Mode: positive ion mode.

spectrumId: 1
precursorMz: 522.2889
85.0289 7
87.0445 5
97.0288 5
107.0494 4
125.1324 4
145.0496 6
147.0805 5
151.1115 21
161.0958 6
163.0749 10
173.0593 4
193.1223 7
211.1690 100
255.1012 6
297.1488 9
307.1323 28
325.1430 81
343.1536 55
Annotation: C24H44NO11+; most likely C24H40O11 as [M+NH4]+. No structure assigned. Some main peaks are unassigned, so the spectrum may be mixed. Elutes at 318 s.

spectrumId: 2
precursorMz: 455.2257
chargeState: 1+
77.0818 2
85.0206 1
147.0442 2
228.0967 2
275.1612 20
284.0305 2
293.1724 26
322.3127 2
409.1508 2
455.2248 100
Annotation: Tentative composition C21H36NaO9+. (p = 0.82). Elutes at 321 s.
Peak formulas, by exact mass: m/z 455.2248 C21H36NaO9+ precursor; m/z 293.1724 C15H26NaO4+; m/z 275.1612 C15H24NaO3+; m/z 147.0442 C9H7O2+

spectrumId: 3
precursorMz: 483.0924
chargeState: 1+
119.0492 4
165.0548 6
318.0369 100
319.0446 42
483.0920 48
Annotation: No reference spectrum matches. Ranked ion formulas (unconfirmed): C24H19O11+ (score 0.89, explains 94%). Under C24H19O11+: fragment formulas: 319.0446 C15H11O8+, 165.0548 C9H9O3+. Elutes at 323 s.

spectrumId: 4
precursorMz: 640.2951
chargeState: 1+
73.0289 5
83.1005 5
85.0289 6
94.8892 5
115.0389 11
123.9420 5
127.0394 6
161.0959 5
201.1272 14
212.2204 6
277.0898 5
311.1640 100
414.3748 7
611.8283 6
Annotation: Tentative composition C31H46NO13+. (p = 0.70). Elutes at 324 s.
Peak formulas, by exact mass: m/z 311.1640 C20H23O3+; m/z 201.1272 C14H17O+; m/z 161.0959 C11H13O+; m/z 127.0394 C6H7O3+; m/z 115.0389 C5H7O3+; m/z 85.0289 C4H5O2+; m/z 73.0289 C3H5O2+

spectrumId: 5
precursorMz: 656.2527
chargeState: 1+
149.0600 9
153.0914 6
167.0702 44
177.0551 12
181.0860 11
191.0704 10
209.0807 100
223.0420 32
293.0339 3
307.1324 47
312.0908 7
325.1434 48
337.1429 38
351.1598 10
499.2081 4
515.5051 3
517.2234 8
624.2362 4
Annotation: Tentative composition C30H42NO15+. A better scan would help confirm this. (p = 0.82). Elutes at 326 s.
Peak formulas, by exact mass: m/z 351.1598 C22H23O4+; m/z 337.1429 C21H21O4+; m/z 325.1434 C20H21O4+; m/z 307.1324 C20H19O3+; m/z 209.0807 C11H13O4+; m/z 191.0704 C11H11O3+; m/z 181.0860 C10H13O3+; m/z 177.0551 C10H9O3+; m/z 167.0702 C9H11O3+; m/z 153.0914 C9H13O2+; m/z 149.0600 C9H9O2+

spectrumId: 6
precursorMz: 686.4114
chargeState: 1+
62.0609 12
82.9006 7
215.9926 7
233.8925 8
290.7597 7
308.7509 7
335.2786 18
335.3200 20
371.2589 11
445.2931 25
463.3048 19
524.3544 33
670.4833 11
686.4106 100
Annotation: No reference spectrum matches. Ranked ion formulas (unconfirmed): C35H60NO12+ (score 0.45, explains 70%). Fragments with one fitting formula: 62.0609 C2H8NO+. Elutes at 327 s.

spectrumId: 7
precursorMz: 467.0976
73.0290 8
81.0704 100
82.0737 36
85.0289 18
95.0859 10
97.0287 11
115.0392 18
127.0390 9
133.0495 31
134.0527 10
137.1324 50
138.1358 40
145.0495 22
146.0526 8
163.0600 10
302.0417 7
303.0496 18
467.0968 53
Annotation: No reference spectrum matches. Formula: undetermined. Fragments with one fitting formula: 137.1324 C10H17+, 115.0392 C5H7O3+, 97.0287 C5H5O2+, 95.0859 C7H11+, 85.0289 C4H5O2+, 81.0704 C6H9+, 73.0290 C3H5O2+. Elutes at 328 s.

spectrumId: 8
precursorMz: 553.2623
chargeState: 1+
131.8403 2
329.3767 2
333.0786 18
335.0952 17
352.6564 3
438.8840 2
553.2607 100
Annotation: Tentative composition C26H42NaO11+. (p = 0.83). Elutes at 332 s.
Peak formulas, by exact mass: m/z 553.2607 C26H42NaO11+ precursor; m/z 335.0952 C11H20NaO10+; m/z 333.0786 C11H18NaO10+

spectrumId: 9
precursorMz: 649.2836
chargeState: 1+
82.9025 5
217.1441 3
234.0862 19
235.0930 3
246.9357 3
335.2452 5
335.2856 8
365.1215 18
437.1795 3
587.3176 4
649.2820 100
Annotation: C31H46NaO13+; most likely C31H46O13 as [M+Na]+. No structure assigned. A better scan would help confirm this. (p = 0.78). Elutes at 344 s.
Peak formulas, by exact mass: m/z 649.2820 C31H46NaO13+ precursor; m/z 365.1215 C16H22NaO8+; m/z 234.0862 C11H15NaO4+•; m/z 217.1441 C11H21O4+

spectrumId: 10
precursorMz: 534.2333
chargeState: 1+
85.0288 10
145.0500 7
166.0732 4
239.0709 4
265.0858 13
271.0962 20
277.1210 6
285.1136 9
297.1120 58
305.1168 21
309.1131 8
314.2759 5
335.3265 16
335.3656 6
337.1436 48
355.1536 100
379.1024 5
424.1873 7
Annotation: Tentative composition C27H36NO10+. (p = 0.70). Elutes at 348 s.
Peak formulas, by exact mass: m/z 379.1024 C18H19O9+; m/z 355.1536 C21H23O5+; m/z 337.1436 C21H21O4+; m/z 309.1131 C19H17O4+; m/z 297.1120 C18H17O4+; m/z 285.1136 C17H17O4+; m/z 271.0962 C16H15O4+; m/z 265.0858 C17H13O3+; m/z 239.0709 C15H11O3+; m/z 145.0500 C6H9O4+; m/z 85.0288 C4H5O2+

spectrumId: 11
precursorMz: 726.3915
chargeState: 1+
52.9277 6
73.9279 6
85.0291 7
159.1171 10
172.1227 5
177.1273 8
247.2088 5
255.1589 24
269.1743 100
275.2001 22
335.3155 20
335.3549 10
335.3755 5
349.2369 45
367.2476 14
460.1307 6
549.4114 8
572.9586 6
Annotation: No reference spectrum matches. Formula: undetermined. Fragments with one fitting formula: 159.1171 C12H15+, 85.0291 C4H5O2+. Elutes at 348 s.

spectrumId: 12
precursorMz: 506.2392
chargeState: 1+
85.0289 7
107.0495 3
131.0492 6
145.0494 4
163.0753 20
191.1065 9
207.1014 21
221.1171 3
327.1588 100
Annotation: Tentative composition C26H36NO9+. (p = 0.81). Elutes at 354 s.
Peak formulas, by exact mass: m/z 327.1588 C20H23O4+; m/z 207.1014 C12H15O3+; m/z 191.1065 C12H15O2+; m/z 163.0753 C10H11O2+; m/z 145.0494 C6H9O4+; m/z 131.0492 C9H7O+; m/z 85.0289 C4H5O2+

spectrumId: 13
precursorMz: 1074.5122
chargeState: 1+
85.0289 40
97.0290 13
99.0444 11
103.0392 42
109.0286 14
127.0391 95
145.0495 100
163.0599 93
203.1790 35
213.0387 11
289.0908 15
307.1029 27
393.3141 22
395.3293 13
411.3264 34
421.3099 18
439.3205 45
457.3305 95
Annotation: C51H80NO23+; most likely C51H76O23 as [M+NH4]+. No structure assigned. (p = 0.89). Elutes at 361 s.
Peak formulas, by exact mass: m/z 457.3305 C29H45O4+; m/z 439.3205 C29H43O3+; m/z 421.3099 C29H41O2+; m/z 411.3264 C28H43O2+; m/z 395.3293 C28H43O+; m/z 393.3141 C28H41O+; m/z 307.1029 C12H19O9+; m/z 289.0908 C12H17O8+; m/z 213.0387 C9H9O6+; m/z 203.1790 C15H23+; m/z 163.0599 C6H11O5+; m/z 145.0495 C6H9O4+; m/z 127.0391 C6H7O3+; m/z 109.0286 C6H5O2+; m/z 103.0392 C4H7O3+; m/z 99.0444 C5H7O2+; m/z 97.0290 C5H5O2+; m/z 85.0289 C4H5O2+

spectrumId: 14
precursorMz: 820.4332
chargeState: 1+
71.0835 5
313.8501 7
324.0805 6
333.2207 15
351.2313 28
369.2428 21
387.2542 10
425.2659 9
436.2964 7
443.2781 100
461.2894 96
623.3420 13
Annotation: C39H66NO17+; most likely C39H62O17 as [M+NH4]+. No structure assigned. Class: Steroids and steroid derivatives. (p = 0.79). Elutes at 361 s.
Peak formulas, by exact mass: m/z 623.3420 C33H51O11+; m/z 461.2894 C27H41O6+; m/z 443.2781 C27H39O5+; m/z 387.2542 C24H35O4+; m/z 369.2428 C24H33O3+; m/z 351.2313 C24H31O2+; m/z 333.2207 C24H29O+

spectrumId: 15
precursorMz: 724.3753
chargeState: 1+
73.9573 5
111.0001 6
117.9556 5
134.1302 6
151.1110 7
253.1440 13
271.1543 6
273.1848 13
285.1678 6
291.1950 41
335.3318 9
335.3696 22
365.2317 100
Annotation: Tentative composition C33H58NO16+. (p = 0.51). Elutes at 374 s.
Peak formulas, by exact mass: m/z 365.2317 C21H33O5+; m/z 335.3318 C23H43O+; m/z 291.1950 C18H27O3+; m/z 273.1848 C18H25O2+; m/z 271.1543 C14H23O5+; m/z 253.1440 C14H21O4+; m/z 151.1110 C10H15O+

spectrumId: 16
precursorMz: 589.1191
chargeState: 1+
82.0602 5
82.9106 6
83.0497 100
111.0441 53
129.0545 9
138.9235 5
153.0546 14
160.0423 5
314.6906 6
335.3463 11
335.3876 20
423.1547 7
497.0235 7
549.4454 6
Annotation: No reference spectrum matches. Formula: undetermined. Fragments with one fitting formula: 111.0441 C6H7O2+, 83.0497 C5H7O+. Elutes at 387 s.

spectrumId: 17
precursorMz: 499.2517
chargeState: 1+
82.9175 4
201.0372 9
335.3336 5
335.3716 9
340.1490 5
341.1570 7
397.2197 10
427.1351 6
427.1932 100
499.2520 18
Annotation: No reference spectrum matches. Ranked ion formulas (unconfirmed): C23H40NaO10+ (score 0.47, explains 61%). Elutes at 394 s.

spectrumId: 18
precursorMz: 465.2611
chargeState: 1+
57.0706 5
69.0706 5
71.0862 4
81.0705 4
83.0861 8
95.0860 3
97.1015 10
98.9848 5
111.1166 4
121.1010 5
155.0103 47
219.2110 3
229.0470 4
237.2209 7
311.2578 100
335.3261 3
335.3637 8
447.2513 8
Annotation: Tentatively the lipid LPG 16:1 (C22H43O9P, [M+H-H2O]+). (p = 0.60). Elutes at 396 s.
Peak formulas, by exact mass: m/z 447.2513 C22H40O7P+ loss of H2O; m/z 311.2578 C19H35O3+; m/z 237.2209 C16H29O+; m/z 155.0103 C3H8O5P+; m/z 121.1010 C9H13+; m/z 98.9848 H4O4P+; m/z 97.1015 C7H13+; m/z 83.0861 C6H11+; m/z 81.0705 C6H9+; m/z 71.0862 C5H11+; m/z 69.0706 C5H9+; m/z 57.0706 C4H9+

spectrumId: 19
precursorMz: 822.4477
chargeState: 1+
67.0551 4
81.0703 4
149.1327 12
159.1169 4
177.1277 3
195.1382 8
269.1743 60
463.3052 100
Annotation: C39H68NO17+; most likely C39H64O17 as [M+NH4]+. No structure assigned. (p = 0.72). Elutes at 424 s.
Peak formulas, by exact mass: m/z 463.3052 C27H43O6+; m/z 269.1743 C15H25O4+; m/z 195.1382 C12H19O2+; m/z 149.1327 C11H17+

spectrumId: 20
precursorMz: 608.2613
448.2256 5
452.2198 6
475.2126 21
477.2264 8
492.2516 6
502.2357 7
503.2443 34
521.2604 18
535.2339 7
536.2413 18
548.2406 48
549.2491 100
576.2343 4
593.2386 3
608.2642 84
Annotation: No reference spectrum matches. Ranked ion formulas (unconfirmed): C30H43NO10P+ (score 0.09, explains 100%). Losses from the precursor: C2H4O2 to 548.2406. Elutes at 474 s.

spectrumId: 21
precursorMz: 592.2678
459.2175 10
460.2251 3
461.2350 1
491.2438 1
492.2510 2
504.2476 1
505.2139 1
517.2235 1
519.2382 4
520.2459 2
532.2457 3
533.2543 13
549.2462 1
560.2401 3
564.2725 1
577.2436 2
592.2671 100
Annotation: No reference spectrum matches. Ranked ion formulas (unconfirmed): C30H43NO9P+ (score 0.11, explains 100%). Losses from the precursor: CH4O to 560.2401, C2H4O2 to 532.2457, C5H8O4 to 460.2251. Elutes at 492 s.

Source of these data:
Sample origin: Morella pensylvanica
Mass spectrometer: Orbitrap Fusion
Sample: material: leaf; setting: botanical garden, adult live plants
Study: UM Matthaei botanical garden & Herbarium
